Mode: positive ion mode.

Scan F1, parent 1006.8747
strong (>30%): 560.498 561.500 [C40H65O+]
medium (5-30%): 468.330 [C26H46NO6+] 828.542 203.088 357.188 560.764 272.150 [C13H22NO5+] 470.315 [C33H42O2+•] 303.928 469.212 473.286 742.560 88.041 469.342 [C26H47NO6+•] 820.630 835.664 363.285
Annotation: Ion formula probably C65H116NO6+. Elutes at 5.8 min.

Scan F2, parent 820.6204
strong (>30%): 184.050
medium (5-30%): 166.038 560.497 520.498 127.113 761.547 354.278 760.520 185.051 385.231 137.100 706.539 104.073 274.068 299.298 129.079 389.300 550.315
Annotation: Mass differences fit C3H9N to 761.547. Fragments with one fitting formula: 127.113 C8H15O+. Formula: undetermined. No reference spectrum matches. Elutes at 5.8 min.

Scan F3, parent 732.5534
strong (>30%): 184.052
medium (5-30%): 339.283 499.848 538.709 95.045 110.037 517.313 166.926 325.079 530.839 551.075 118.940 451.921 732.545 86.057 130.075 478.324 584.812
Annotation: Ion formula probably C40H79NO8P+. Some main peaks are unassigned, so the spectrum may be mixed. Elutes at 8.0 min.

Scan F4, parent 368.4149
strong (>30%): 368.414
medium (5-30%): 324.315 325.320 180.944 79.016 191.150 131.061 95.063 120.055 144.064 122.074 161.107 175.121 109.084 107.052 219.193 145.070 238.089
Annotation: Fragments with one fitting formula: 161.107 C10H13N2+, 120.055 C6H6N3+. Formula: undetermined. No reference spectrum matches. Elutes at 6.3 min.

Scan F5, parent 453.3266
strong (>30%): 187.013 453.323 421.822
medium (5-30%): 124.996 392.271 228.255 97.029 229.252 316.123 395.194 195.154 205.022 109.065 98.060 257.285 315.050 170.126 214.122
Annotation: Fragments with one fitting formula: 109.065 C7H9O+, 97.029 C5H5O2+. Formula: undetermined. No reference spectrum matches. Elutes at 6.8 min.

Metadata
Instrument: maXis
This injection: method: C18 reversed-phase, positive ESI, maXis qTOF; run type: blank
Data set: Cross Sectional CF Sputum Samples
